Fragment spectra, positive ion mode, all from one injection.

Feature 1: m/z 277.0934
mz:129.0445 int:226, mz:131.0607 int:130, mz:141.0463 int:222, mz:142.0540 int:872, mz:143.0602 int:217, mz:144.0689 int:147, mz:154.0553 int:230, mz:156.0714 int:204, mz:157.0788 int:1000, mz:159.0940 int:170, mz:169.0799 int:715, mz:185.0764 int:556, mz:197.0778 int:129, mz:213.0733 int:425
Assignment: By mass alone: 131.0607 C8H7N2+, 129.0445 C8H5N2+. Formula: undetermined. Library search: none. Retention 216 s.

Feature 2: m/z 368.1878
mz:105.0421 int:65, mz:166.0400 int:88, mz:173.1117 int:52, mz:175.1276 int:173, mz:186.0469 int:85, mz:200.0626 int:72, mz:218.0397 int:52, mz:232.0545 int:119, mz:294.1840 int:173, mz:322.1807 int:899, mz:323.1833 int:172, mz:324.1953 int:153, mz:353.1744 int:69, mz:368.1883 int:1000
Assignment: Precursor loses CH2O2 to 322.1807. Formula candidates: C22H26NO4+ (56% of fragment height). If right, neutral C22H25NO4, [M+H]+. Under C22H26NO4+: fragment formulas: 324.1953 C21H26NO2+, 322.1807 C21H24NO2+, 294.1840 C20H24NO+. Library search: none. Retention 217 s.

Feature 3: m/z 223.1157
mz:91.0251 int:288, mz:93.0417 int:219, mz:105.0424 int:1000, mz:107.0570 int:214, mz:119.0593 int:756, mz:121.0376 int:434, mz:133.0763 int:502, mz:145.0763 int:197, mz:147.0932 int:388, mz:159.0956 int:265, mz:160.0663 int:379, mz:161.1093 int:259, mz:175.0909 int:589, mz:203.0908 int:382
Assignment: Formula: undetermined. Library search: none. Retention 218 s.

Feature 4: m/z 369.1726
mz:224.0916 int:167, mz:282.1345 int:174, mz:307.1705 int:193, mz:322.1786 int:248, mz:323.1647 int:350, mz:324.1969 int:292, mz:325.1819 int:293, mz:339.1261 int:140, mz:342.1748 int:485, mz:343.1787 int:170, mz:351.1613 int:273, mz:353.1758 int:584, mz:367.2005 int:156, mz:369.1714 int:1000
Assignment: Precursor loses H2O to 351.1613, CO2 to 325.1819. Formula: undetermined. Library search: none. Retention 220 s.

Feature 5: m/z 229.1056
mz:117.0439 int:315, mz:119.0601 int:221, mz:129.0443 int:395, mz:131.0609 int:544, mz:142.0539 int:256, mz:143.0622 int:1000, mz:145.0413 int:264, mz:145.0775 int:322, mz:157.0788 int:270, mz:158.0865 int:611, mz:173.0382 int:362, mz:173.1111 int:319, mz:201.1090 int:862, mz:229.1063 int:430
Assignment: By mass alone: 119.0601 C7H7N2+, 117.0439 C7H5N2+. Formula: undetermined. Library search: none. Retention 223 s.

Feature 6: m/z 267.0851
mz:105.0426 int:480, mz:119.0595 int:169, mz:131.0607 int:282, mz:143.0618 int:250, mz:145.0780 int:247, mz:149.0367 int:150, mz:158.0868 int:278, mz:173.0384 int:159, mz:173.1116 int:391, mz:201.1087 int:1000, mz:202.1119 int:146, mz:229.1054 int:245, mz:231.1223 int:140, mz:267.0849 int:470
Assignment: By mass alone: 131.0607 C8H7N2+. Formula: undetermined. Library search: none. Retention 224 s.

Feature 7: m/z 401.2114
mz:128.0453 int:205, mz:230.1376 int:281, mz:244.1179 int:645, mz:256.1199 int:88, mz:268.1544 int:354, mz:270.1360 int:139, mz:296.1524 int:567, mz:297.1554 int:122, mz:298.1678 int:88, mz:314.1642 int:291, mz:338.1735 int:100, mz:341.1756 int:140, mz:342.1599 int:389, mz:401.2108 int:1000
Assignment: Formula candidates: C19H33N2O5S+ (65% of fragment height). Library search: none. Retention 230 s.

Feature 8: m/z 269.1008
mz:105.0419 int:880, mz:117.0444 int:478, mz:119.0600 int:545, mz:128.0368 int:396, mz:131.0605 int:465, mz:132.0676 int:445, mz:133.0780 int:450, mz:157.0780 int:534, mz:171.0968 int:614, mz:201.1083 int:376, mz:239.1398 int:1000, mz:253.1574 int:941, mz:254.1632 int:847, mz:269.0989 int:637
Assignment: By mass alone: 131.0605 C8H7N2+, 119.0600 C7H7N2+, 117.0444 C7H5N2+. Formula: undetermined. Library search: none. Retention 232 s.

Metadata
Organism: Lactarius scrobiculatus
MS platform: impact HD
Study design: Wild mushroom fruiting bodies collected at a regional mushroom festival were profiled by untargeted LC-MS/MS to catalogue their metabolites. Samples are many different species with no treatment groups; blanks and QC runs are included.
Material: mushroom fruiting body tissue
Extract: methanol
Setting: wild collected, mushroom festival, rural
Study: Mount Pisgah Mushrooms 2019 Samples
